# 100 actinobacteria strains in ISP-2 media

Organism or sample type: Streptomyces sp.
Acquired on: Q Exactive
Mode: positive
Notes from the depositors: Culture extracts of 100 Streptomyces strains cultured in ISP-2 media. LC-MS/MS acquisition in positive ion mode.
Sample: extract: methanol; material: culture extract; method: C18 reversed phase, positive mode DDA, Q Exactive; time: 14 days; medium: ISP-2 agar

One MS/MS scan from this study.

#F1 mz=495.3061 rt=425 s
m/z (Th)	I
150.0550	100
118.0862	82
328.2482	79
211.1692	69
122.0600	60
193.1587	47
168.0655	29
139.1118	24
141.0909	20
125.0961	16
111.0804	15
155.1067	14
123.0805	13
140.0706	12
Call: By mass alone: 155.1067 C9H15O2+, 139.1118 C9H15O+, 123.0805 C8H11O+, 118.0862 C5H12NO2+. Formula candidates: C26H43N2O7+, score 0.43. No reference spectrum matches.
